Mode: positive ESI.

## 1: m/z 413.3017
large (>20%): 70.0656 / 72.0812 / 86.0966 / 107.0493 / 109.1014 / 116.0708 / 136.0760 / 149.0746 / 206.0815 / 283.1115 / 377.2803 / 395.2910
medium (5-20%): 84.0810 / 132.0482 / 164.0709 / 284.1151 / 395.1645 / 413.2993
Ion C22H41N2O5+, likely [M+H]+ of C22H40N2O5; structure open. (p = 0.75). Elutes at 170 s.
Peaks:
413.2993: C22H41N2O5+ precursor
395.2910: C22H39N2O4+ (H2O lost)
377.2803: C22H37N2O3+ (2 H2O lost)
206.0815: C11H12NO3+
164.0709: C9H10NO2+
136.0760: C8H10NO+
116.0708: C5H10NO2+
109.1014: C8H13+
107.0493: C7H7O+
86.0966: C5H12N+
84.0810: C5H10N+
72.0812: C4H10N+
70.0656: C4H8N+

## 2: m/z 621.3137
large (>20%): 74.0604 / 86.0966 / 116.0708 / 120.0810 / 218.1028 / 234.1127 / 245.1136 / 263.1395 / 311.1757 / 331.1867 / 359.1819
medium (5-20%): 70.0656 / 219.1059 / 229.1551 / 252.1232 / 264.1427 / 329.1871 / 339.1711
Ion C30H45N4O10+, likely [M+H]+ of C30H44N4O10; structure open. (p = 0.79). Elutes at 178 s.
Peaks:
359.1819: C16H27N2O7+
339.1711: C20H23N2O3+
331.1867: C15H27N2O6+
329.1871: C19H25N2O3+
311.1757: C19H23N2O2+
263.1395: C14H19N2O3+
252.1232: C13H18NO4+
245.1136: C10H17N2O5+
234.1127: C13H16NO3+
229.1551: C11H21N2O3+
218.1028: C9H16NO5+
120.0810: C8H10N+
116.0708: C5H10NO2+
86.0966: C5H12N+
74.0604: C3H8NO+
70.0656: C4H8N+

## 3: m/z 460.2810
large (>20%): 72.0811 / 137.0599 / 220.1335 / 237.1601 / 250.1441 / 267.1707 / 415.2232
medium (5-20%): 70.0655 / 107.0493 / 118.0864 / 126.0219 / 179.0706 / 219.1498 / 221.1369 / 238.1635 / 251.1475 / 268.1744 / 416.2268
Ion formula probably C25H38N3O5+. Another ion of the same compound would help confirm this. (p = 0.75). Elutes at 174 s.
Peaks:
415.2232: C23H31N2O5+ (C2H7N lost)
267.1707: C14H23N2O3+ (C11H15NO2 lost)
250.1441: C14H20NO3+
237.1601: C13H21N2O2+
220.1335: C13H18NO2+
219.1498: C13H19N2O+
179.0706: C10H11O3+
137.0599: C8H9O2+
118.0864: C5H12NO2+
107.0493: C7H7O+
72.0811: C4H10N+
70.0655: C4H8N+

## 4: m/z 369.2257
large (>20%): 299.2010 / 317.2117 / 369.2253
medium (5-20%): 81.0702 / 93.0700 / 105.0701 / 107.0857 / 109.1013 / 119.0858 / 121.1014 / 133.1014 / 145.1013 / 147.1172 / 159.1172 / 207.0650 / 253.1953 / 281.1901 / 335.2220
Small ions: 159.1172 C12H15+, 147.1172 C11H15+, 145.1013 C11H13+, 133.1014 C10H13+, 119.0858 C9H11+, 109.1013 C8H13+, 107.0857 C8H11+, 105.0701 C8H9+, 93.0700 C7H9+, 81.0702 C6H9+. Elutes at 178 s.

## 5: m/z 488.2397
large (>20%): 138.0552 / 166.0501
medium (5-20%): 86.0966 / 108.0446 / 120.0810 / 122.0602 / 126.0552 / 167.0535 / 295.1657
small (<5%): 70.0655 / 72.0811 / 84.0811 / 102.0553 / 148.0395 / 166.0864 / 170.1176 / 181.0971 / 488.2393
Formula candidates: C25H34N3O7+ (97% of fragment height). Small ions: 138.0552 C7H8NO2+, 126.0552 C6H8NO2+, 122.0602 C7H8NO+, 120.0810 C8H10N+, 108.0446 C6H6NO+, 86.0966 C5H12N+. Elutes at 168 s.

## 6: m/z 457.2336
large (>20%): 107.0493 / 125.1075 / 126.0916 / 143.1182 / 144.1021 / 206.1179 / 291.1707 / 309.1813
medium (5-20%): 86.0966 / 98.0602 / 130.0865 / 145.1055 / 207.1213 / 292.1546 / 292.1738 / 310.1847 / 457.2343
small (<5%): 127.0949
Ion formula probably C25H33N2O6+. (p = 0.50). Elutes at 176 s.
Peaks:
457.2343: C25H33N2O6+ precursor
309.1813: C16H25N2O4+ (C9H8O2 lost)
292.1546: C16H22NO4+ (C9H11NO2 lost)
291.1707: C16H23N2O3+ (C9H10O3 lost)
206.1179: C12H16NO2+
144.1021: C7H14NO2+
143.1182: C7H15N2O+
130.0865: C6H12NO2+
126.0916: C7H12NO+
125.1075: C7H13N2+
107.0493: C7H7O+
98.0602: C5H8NO+
86.0966: C5H12N+
Chance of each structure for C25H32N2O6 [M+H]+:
O=C(O)CCCN(CCCNC(=O)CCc1ccc(O)cc1)C(=O)CCc1ccc(O)cc1 (in silico), p=0.12
not listed, p=0.88

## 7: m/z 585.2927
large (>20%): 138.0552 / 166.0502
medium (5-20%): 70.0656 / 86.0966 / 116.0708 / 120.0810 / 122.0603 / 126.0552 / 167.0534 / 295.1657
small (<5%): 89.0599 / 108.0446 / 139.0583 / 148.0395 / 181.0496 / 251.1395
Ion formula probably C30H41N4O8+. Another ion of the same compound would help confirm this. (p = 0.76). Elutes at 173 s.
Peaks:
295.1657: C15H23N2O4+
166.0502: C8H8NO3+
138.0552: C7H8NO2+
126.0552: C6H8NO2+
122.0603: C7H8NO+
120.0810: C8H10N+
116.0708: C5H10NO2+
108.0446: C6H6NO+
86.0966: C5H12N+
70.0656: C4H8N+

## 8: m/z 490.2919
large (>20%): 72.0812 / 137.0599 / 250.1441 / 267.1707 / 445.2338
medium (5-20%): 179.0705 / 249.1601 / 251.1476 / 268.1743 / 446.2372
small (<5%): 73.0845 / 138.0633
Ion formula probably C26H40N3O6+. (p = 0.55). Elutes at 177 s.
Peaks:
445.2338: C24H33N2O6+ (C2H7N lost)
267.1707: C14H23N2O3+
250.1441: C14H20NO3+
249.1601: C14H21N2O2+
179.0705: C10H11O3+
137.0599: C8H9O2+
72.0812: C4H10N+

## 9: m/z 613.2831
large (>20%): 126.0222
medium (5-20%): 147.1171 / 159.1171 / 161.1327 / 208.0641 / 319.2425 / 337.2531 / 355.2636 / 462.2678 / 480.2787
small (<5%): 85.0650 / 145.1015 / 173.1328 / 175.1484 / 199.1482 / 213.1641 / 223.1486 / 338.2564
[M+NH4]+ of C26H45NO10S2; a weak lead is 3-Sulfocholyltaurine, CC(CCC(=O)NCCS(=O)(=O)O)C1CCC2C3C(O)CC4CC(OS(=O)(=O)O)CCC4(C)C3CC(O)C12C or something close to it. Class: Steroids and steroid derivatives. (p = 0.52). Elutes at 174 s.
Peaks:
355.2636: C24H35O2+
208.0641: C7H14NO4S+
199.1482: C15H19+
161.1327: C12H17+
159.1171: C12H15+
147.1171: C11H15+
126.0222: C2H8NO3S+
Chance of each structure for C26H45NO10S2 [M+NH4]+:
3-Sulfocholyltaurine, CC(CCC(=O)NCCS(=O)(=O)O)C1CCC2C3C(O)CC4CC(OS(=O)(=O)O)CCC4(C)C3CC(O)C12C, p=0.25
CC(CCC(=O)NCCS(=O)(=O)O)C1CCC2C3C(OS(=O)(=O)O)CC4CC(O)CCC4(C)C3CC(O)C12C, p=0.16
not listed, p=0.59

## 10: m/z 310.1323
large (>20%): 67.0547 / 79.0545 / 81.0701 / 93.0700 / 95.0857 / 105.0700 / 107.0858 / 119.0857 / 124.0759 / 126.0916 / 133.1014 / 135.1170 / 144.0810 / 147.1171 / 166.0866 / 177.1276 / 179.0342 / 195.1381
Formula candidates: C15H21ClN3O2+ (94% of fragment height). Small ions: 166.0866 C9H12NO2+, 147.1171 C11H15+, 144.0810 C10H10N+, 135.1170 C10H15+, 133.1014 C10H13+, 126.0916 C7H12NO+, 124.0759 C7H10NO+, 119.0857 C9H11+, 107.0858 C8H11+, 105.0700 C8H9+, 95.0857 C7H11+, 93.0700 C7H9+, 81.0701 C6H9+, 79.0545 C6H7+, 67.0547 C5H7+. Elutes at 172 s.

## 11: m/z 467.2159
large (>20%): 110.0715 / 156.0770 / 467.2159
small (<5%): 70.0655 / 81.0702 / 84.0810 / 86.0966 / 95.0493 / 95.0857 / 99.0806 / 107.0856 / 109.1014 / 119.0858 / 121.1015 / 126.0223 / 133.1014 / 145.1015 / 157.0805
The ion is C24H32N2NaO6+. Another ion of the same compound would help confirm this. Elutes at 177 s.

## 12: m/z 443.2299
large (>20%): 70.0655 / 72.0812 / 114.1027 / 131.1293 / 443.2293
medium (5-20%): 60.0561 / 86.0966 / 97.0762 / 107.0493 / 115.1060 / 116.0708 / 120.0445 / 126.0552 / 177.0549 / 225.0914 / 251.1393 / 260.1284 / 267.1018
Ion C23H31N4O5+, likely [M+H]+ of C23H30N4O5; structure open. This scan alone may not settle the call. (p = 0.91). Elutes at 165 s.
Peaks:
443.2293: C23H31N4O5+ precursor
267.1018: C17H15O3+ (C6H16N4O2 lost)
260.1284: C15H18NO3+ (C8H13N3O2 lost)
251.1393: C13H19N2O3+ (C10H12N2O2 lost)
225.0914: C15H13O2+
177.0549: C10H9O3+
131.1293: C5H15N4+
126.0552: C6H8NO2+
120.0445: C7H6NO+
116.0708: C5H10NO2+
114.1027: C5H12N3+
107.0493: C7H7O+
97.0762: C5H9N2+
86.0966: C5H12N+
72.0812: C4H10N+
70.0655: C4H8N+

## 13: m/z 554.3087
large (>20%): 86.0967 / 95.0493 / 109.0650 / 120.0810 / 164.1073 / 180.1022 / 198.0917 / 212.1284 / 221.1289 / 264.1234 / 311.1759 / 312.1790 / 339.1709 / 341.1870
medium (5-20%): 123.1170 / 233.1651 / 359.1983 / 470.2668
Small ions: 164.1073 C10H14NO+, 123.1170 C9H15+, 120.0810 C8H10N+, 109.0650 C7H9O+, 95.0493 C6H7O+, 86.0967 C5H12N+. Commonly read as 120.0810 (phenylalanine immonium), 86.0967 (leucine or isoleucine immonium), though other structures fit. Elutes at 172 s.

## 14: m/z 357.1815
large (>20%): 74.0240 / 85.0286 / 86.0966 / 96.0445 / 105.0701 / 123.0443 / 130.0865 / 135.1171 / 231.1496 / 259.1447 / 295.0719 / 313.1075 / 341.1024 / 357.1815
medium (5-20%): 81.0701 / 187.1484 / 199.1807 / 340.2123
Formula candidates: C20H25N2O4+ (82% of fragment height). The first would be C20H24N2O4 as [M+H]+. Assuming C20H25N2O4+: fragment formulas: 259.1447 C15H19N2O2+, 231.1496 C14H19N2O+, 187.1484 C14H19+, 135.1171 C10H15+, 130.0865 C6H12NO2+, 123.0443 C7H7O2+, 105.0701 C8H9+, 96.0445 C5H6NO+, 86.0966 C5H12N+, 85.0286 C4H5O2+, 81.0701 C6H9+, 74.0240 C2H4NO2+. Elutes at 169 s.

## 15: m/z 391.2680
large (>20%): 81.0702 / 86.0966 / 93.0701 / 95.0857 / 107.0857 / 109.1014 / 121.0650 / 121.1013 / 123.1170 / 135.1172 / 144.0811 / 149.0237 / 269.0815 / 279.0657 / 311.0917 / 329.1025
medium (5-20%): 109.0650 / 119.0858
Small ions: 144.0811 C10H10N+, 135.1172 C10H15+, 123.1170 C9H15+, 121.0650 C8H9O+, 119.0858 C9H11+, 109.1014 C8H13+, 109.0650 C7H9O+, 107.0857 C8H11+, 95.0857 C7H11+, 93.0701 C7H9+, 86.0966 C5H12N+, 81.0702 C6H9+. Commonly read as 86.0966 (leucine or isoleucine immonium), though other structures fit. Elutes at 170 s.

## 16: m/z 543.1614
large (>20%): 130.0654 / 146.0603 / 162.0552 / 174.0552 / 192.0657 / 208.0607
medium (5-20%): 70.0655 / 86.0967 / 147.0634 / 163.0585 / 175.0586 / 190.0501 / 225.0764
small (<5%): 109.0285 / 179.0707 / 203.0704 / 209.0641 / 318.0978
Formula candidates: C26H27N2O11+ (87% of fragment height). Small ions: 130.0654 C9H8N+, 86.0967 C5H12N+, 70.0655 C4H8N+. Commonly read as 130.0654 (indole methylene), though other structures fit. Elutes at 173 s.

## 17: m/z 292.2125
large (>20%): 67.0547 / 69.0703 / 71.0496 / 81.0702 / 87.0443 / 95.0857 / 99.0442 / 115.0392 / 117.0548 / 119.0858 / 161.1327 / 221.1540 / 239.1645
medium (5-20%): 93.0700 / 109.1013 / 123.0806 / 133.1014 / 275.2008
Tentatively the lipid FA 14:1;O3 (C14H26O5, [M+NH4]+). (p = 0.70). Elutes at 179 s.
Peaks:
239.1645: C14H23O3+ (2 H2O + NH3 lost)
221.1540: C14H21O2+ (H9NO3 lost)
161.1327: C12H17+ (C2H13NO5 lost)
133.1014: C10H13+ (C4H17NO5 lost)
123.0806: C8H11O+ (C6H19NO4 lost)
119.0858: C9H11+ (C5H19NO5 lost)
117.0548: C5H9O3+ (C9H21NO2 lost)
115.0392: C5H7O3+ (C9H23NO2 lost)
109.1013: C8H13+ (C6H17NO5 lost)
99.0442: C5H7O2+ (C9H23NO3 lost)
95.0857: C7H11+ (C7H19NO5 lost)
93.0700: C7H9+ (C7H21NO5 lost)
87.0443: C4H7O2+
81.0702: C6H9+
71.0496: C4H7O+
69.0703: C5H9+
67.0547: C5H7+

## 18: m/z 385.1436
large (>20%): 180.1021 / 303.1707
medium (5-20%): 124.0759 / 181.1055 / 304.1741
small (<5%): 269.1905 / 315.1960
Formula candidates: C17H25N2O6S+ (66% of fragment height). Small ions: 124.0759 C7H10NO+. Elutes at 169 s.

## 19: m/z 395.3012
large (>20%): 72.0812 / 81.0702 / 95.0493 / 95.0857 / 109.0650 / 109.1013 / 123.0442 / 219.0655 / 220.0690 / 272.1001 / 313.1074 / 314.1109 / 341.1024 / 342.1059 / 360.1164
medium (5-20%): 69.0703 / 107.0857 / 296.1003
Small ions: 123.0442 C7H7O2+, 109.1013 C8H13+, 109.0650 C7H9O+, 107.0857 C8H11+, 95.0857 C7H11+, 95.0493 C6H7O+, 81.0702 C6H9+, 72.0812 C4H10N+, 69.0703 C5H9+. Elutes at 169 s.

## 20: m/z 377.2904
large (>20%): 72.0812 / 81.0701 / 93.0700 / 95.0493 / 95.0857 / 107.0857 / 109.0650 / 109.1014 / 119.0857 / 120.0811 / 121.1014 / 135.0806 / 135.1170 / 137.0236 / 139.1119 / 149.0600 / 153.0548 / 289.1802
Small ions: 153.0548 C8H9O3+, 139.1119 C9H15O+, 135.1170 C10H15+, 135.0806 C9H11O+, 120.0811 C8H10N+, 119.0857 C9H11+, 109.1014 C8H13+, 109.0650 C7H9O+, 107.0857 C8H11+, 95.0857 C7H11+, 95.0493 C6H7O+, 93.0700 C7H9+, 81.0701 C6H9+, 72.0812 C4H10N+. Commonly read as 120.0811 (phenylalanine immonium), though other structures fit. Elutes at 170 s.

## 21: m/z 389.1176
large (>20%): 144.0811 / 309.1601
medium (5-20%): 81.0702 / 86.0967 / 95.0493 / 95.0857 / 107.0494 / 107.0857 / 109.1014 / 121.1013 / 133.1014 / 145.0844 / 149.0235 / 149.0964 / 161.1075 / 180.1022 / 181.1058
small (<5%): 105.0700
Ion C19H21N2O5S+, likely [M+H]+ of C19H20N2O5S; structure open. (p = 0.88). Elutes at 172 s.
Peaks:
309.1601: C19H21N2O2+ (SO3 lost)
181.1058: C11H17S+
180.1022: C10H14NO2+
161.1075: C10H13N2+
149.0964: C10H13O+
149.0235: C8H5O3+
144.0811: C10H10N+
133.1014: C10H13+
109.1014: C8H13+
107.0857: C8H11+
107.0494: C7H7O+
105.0700: C8H9+
95.0857: C7H11+
95.0493: C6H7O+
86.0967: C5H12N+
81.0702: C6H9+
Chance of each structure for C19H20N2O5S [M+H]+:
O=C(CCc1ccc(OS(=O)(=O)O)cc1)NCCc1c[nH]c2ccccc12 (in silico), p=0.22
not listed, p=0.78

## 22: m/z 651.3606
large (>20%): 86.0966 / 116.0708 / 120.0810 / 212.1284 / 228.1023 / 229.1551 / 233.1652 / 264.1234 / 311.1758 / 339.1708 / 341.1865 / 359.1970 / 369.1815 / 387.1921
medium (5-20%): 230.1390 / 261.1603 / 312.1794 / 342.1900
Ion formula probably C32H51N4O10+. (p = 0.64). Elutes at 176 s.
Peaks:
387.1921: C21H27N2O5+
369.1815: C21H25N2O4+
359.1970: C20H27N2O4+
341.1865: C20H25N2O3+
339.1708: C20H23N2O3+
311.1758: C19H23N2O2+
264.1234: C14H18NO4+
261.1603: C15H21N2O2+
233.1652: C14H21N2O+
230.1390: C11H20NO4+
229.1551: C11H21N2O3+
228.1023: C14H14NO2+
212.1284: C11H18NO3+
120.0810: C8H10N+
116.0708: C5H10NO2+
86.0966: C5H12N+

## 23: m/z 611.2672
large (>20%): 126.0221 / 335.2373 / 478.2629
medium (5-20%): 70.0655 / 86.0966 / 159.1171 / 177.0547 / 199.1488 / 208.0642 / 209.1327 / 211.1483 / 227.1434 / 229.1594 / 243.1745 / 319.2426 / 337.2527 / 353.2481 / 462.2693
Ion C26H47N2O10S2+, likely [M+NH4]+ of C26H43NO10S2; structure open. (p = 0.78). Elutes at 178 s.
Peaks:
462.2693: C22H40NO9+ (C4H7NOS2 lost)
243.1745: C17H23O+
229.1594: C16H21O+
227.1434: C16H19O+
211.1483: C16H19+
208.0642: C7H14NO4S+
199.1488: C15H19+
177.0547: C10H9O3+
159.1171: C12H15+
126.0221: C2H8NO3S+
86.0966: C5H12N+
70.0655: C4H8N+
Chance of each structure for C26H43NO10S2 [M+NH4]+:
CC(CCC(=O)NCCS(=O)(=O)O)C1CCC2C3C(O)C=C4CC(OS(=O)(=O)O)CCC4(C)C3CC(O)C12C, p=0.14
CC(CCC(=O)NCCS(=O)(=O)O)C1CCC2C3C(OS(=O)(=O)O)CC4CC(=O)CCC4(C)C3CC(O)C12C (in silico), p=0.06
CC(CCC(=O)NCCS(=O)(=O)O)C1CCC2C3C(O)CC4CC(=O)CCC4(C)C3CC(OS(=O)(=O)O)C12C (in silico), p=0.03
not listed, p=0.77

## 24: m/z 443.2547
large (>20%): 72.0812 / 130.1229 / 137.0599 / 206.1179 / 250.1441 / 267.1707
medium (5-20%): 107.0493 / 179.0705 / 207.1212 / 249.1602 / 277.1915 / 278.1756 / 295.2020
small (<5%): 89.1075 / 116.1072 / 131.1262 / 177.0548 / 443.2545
Ion C25H35N2O5+, likely [M+H]+ of C25H34N2O5; structure open. (p = 0.82). Elutes at 174 s.
Peaks:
443.2545: C25H35N2O5+ precursor
295.2020: C16H27N2O3+ (C9H8O2 lost)
278.1756: C16H24NO3+ (C9H11NO2 lost)
277.1915: C16H25N2O2+ (C9H10O3 lost)
267.1707: C14H23N2O3+ (C11H12O2 lost)
250.1441: C14H20NO3+ (C11H15NO2 lost)
249.1602: C14H21N2O2+ (C11H14O3 lost)
206.1179: C12H16NO2+
179.0705: C10H11O3+
137.0599: C8H9O2+
130.1229: C7H16NO+
107.0493: C7H7O+
72.0812: C4H10N+

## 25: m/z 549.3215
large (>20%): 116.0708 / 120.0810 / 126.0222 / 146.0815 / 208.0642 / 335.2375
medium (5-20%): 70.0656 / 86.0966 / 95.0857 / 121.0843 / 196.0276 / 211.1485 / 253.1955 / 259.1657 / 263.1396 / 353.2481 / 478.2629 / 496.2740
Ion formula probably C26H49N2O8S+. Another ion of the same compound would help confirm this. (p = 0.88). Elutes at 176 s.
Peaks:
496.2740: C26H42NO6S+ (2 H2O + NH3 lost)
478.2629: C26H40NO5S+ (H9NO3 lost)
263.1396: C14H19N2O3+
259.1657: C12H23N2O4+
253.1955: C19H25+
211.1485: C16H19+
208.0642: C7H14NO4S+
196.0276: C5H10NO5S+
146.0815: C6H12NO3+
126.0222: C2H8NO3S+
120.0810: C8H10N+
116.0708: C5H10NO2+
95.0857: C7H11+
86.0966: C5H12N+
70.0656: C4H8N+

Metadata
Source: Mus musculus
Instrument: Q Exactive
Study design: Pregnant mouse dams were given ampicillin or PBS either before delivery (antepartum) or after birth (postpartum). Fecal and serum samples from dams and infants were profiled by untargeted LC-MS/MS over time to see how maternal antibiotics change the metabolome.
Material: feces
Method: C18 positive mode DDA Q Exactive
Data set: Maternal Infant Mouse Antibiotics
MassIVE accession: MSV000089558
